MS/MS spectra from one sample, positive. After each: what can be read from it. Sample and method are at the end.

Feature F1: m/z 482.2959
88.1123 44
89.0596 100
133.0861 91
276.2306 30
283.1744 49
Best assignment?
Composition C22H44NO10+; not identified further. This scan alone may not settle the call. The spectrum may be mixed. Eluted at 8.4 min. CE 30.
Peak assignments: 88.1123 C5H14N+; 89.0596 C4H9O2+; 133.0861 C6H13O3+; 283.1744 C12H27O7+

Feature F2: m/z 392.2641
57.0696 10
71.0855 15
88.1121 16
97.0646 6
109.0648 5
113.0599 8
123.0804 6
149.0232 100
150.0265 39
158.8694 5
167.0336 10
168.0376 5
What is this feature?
Best ion formula, uncertain: C19H38NO7+. This ion alone may not settle the call. The spectrum may be mixed. Eluted at 8.4 min. CE 30.
Peak assignments: 57.0696 C4H9+; 71.0855 C5H11+; 88.1121 C5H14N+; 97.0646 C6H9O+; 109.0648 C7H9O+; 113.0599 C6H9O2+; 123.0804 C8H11O+; 149.0232 C8H5O3+; 167.0336 C8H7O4+

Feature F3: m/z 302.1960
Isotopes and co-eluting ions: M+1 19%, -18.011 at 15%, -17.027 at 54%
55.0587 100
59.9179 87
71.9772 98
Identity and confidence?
Best ion formula, uncertain: C15H28NO5+. This scan alone may not settle the call. Much of the strong signal is not assigned to this ion. Eluted at 8.4 min. CE 30.

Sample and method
Organism or sample type: Caenorhabditis elegans
Acquired on: Thermo Orbitrap ID-X Tribrid
Method: positive mode lipidomics, C18
Genotype: osm-8(dr170) mutant
Medium: NGM plates with OP50, 51 mM NaCl
Material: whole worms (day 1 adults)
Time: day 1 adult
Sample metadata: sample source: C.Elegans tissue
Title: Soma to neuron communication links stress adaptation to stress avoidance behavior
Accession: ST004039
